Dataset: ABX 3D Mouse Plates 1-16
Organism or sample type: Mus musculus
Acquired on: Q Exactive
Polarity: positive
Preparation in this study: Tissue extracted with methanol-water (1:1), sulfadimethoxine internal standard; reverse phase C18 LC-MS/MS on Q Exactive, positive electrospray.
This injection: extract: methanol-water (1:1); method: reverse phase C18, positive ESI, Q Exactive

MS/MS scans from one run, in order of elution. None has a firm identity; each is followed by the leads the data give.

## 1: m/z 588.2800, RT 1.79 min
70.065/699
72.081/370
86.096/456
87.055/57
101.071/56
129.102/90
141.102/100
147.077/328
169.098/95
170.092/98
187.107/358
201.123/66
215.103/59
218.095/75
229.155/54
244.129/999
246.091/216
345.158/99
Small ions: 170.092 C7H12N3O2+, 169.098 C8H13N2O2+, 147.077 C5H11N2O3+, 101.071 C4H9N2O+, 87.055 C3H7N2O+, 86.096 C5H12N+, 72.081 C4H10N+, 70.065 C4H8N+. Often a marker: 86.096 (leucine or isoleucine immonium), 70.065 (proline immonium); isomers are possible. No formula scored well. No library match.

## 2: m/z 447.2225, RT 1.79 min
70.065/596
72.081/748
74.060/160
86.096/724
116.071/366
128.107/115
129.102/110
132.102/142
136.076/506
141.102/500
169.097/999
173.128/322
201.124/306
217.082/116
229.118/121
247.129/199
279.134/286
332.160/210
C22H31N4O6+; most likely C22H30N4O6 as [M+H]+. No structure assigned. This scan alone may not settle the call. Confidence 0.79.
Peaks: 70.065: C4H8N+ | 72.081: C4H10N+ | 74.060: C3H8NO+ | 86.096: C5H12N+ | 116.071: C5H10NO2+ | 128.107: C7H14NO+ | 132.102: C6H14NO2+ | 136.076: C8H10NO+ | 141.102: C7H13N2O+ | 169.097: C8H13N2O2+ | 173.128: C8H17N2O2+ | 201.124: C9H17N2O3+ | 217.082: C8H13N2O5+ | 229.118: C10H17N2O4+ | 247.129: C10H19N2O5+ | 279.134: C14H19N2O4+ | 332.160: C17H22N3O4+
Ranked candidates for C22H30N4O6 [M+H]+: CC(NC(=O)C1CCCN1)C(=O)NC(Cc1ccc(O)cc1)C(=O)N1CCCC1C(=O)O (in silico): 0.06 | CC(N)C(=O)N1CCCC1C(=O)NC(Cc1ccc(O)cc1)C(=O)N1CCCC1C(=O)O (in silico): 0.05 | something else: 0.89

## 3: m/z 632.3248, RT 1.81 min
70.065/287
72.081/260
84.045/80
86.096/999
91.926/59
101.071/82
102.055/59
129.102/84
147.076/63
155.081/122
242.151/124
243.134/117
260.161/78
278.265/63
Small ions: 155.081 C7H11N2O2+, 147.076 C5H11N2O3+, 102.055 C4H8NO2+, 101.071 C4H9N2O+, 86.096 C5H12N+, 84.045 C4H6NO+, 72.081 C4H10N+, 70.065 C4H8N+. Often a marker: 86.096 (leucine or isoleucine immonium), 70.065 (proline immonium); isomers are possible. No formula scored well. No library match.

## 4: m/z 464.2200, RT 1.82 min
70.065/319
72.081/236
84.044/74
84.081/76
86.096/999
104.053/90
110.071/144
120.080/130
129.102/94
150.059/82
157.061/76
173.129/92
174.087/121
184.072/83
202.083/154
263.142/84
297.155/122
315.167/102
C18H34N5O7S+; most likely C18H33N5O7S as [M+H]+. No structure assigned. Likely class: Polypeptides. Confidence 0.83.
Peaks: 70.065: C4H8N+ | 72.081: C4H10N+ | 84.044: C4H6NO+ | 84.081: C5H10N+ | 86.096: C5H12N+ | 104.053: C4H10NS+ | 110.071: C5H8N3+ | 120.080: C8H10N+ | 150.059: C5H12NO2S+ | 157.061: C6H9N2O3+ | 173.129: C8H17N2O2+ | 174.087: C6H12N3O3+ | 184.072: C7H10N3O3+ | 202.083: C7H12N3O4+ | 263.142: C11H23N2O3S+ | 297.155: C13H21N4O4+ | 315.167: C13H23N4O5+
Ranked candidates for C18H33N5O7S [M+H]+: CCC(C)C(NC(=O)C(CO)NC(=O)C(N)CC(N)=O)C(=O)NC(CCSC)C(=O)O (in silico): 0.10 | CSCCC(NC(=O)C(CC(C)C)NC(=O)C(CO)NC(=O)C(N)CC(N)=O)C(=O)O (in silico): 0.06 | something else: 0.84

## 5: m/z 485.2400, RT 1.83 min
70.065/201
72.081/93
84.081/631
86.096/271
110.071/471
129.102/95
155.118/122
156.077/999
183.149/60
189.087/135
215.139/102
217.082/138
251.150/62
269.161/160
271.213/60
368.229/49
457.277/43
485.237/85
Small ions: 156.077 C6H10N3O2+, 155.118 C8H15N2O+, 110.071 C5H8N3+, 86.096 C5H12N+, 84.081 C5H10N+, 72.081 C4H10N+, 70.065 C4H8N+. Often a marker: 110.071 (histidine immonium), 86.096 (leucine or isoleucine immonium), 84.081 (lysine or pipecolate immonium); isomers are possible. No formula scored well. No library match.

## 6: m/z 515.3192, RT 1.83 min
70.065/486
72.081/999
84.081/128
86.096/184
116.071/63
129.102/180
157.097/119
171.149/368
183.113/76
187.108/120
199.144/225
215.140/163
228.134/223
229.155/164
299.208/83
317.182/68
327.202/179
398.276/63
C23H43N6O7+; most likely C23H42N6O7 as [M+H]+. No structure assigned. Likely class: Carboxylic acids and derivatives. Confidence 0.80.
Peaks: 70.065: C4H8N+ | 72.081: C4H10N+ | 84.081: C5H10N+ | 86.096: C5H12N+ | 116.071: C5H10NO2+ | 157.097: C7H13N2O2+ | 171.149: C9H19N2O+ | 183.113: C9H15N2O2+ | 187.108: C8H15N2O3+ | 199.144: C10H19N2O2+ | 215.140: C10H19N2O3+ | 228.134: C10H18N3O3+ | 229.155: C11H21N2O3+ | 299.208: C14H27N4O3+ | 317.182: C13H25N4O5+ | 327.202: C15H27N4O4+ | 398.276: C19H36N5O4+
Ranked candidates for C23H42N6O7 [M+H]+: CC(NC(=O)C(NC(=O)C(C)NC(=O)CNC(=O)C(NC(=O)C(N)C(C)C)C(C)C)C(C)C)C(=O)O (in silico): 0.13 | something else: 0.87

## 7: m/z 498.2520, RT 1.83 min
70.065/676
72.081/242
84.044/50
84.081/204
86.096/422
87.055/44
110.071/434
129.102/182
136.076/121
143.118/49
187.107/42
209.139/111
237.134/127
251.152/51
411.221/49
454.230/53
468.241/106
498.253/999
Losses from the precursor: CH2O to 468.241. Small ions: 143.118 C7H15N2O+, 136.076 C8H10NO+, 110.071 C5H8N3+, 87.055 C3H7N2O+, 86.096 C5H12N+, 84.081 C5H10N+, 84.044 C4H6NO+, 72.081 C4H10N+, 70.065 C4H8N+. Often a marker: 136.076 (tyrosine immonium), 110.071 (histidine immonium), 86.096 (leucine or isoleucine immonium); isomers are possible. No formula scored well. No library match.

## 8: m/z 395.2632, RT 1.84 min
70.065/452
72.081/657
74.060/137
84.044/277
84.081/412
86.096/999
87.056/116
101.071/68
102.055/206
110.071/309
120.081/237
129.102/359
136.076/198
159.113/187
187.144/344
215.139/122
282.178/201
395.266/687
Small ions: 159.113 C7H15N2O2+, 136.076 C8H10NO+, 120.081 C8H10N+, 110.071 C5H8N3+, 102.055 C4H8NO2+, 101.071 C4H9N2O+, 87.056 C3H7N2O+, 86.096 C5H12N+, 84.081 C5H10N+, 84.044 C4H6NO+, 74.060 C3H8NO+, 72.081 C4H10N+, 70.065 C4H8N+. Often a marker: 136.076 (tyrosine immonium), 120.081 (phenylalanine immonium), 110.071 (histidine immonium); isomers are possible. No formula scored well. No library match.
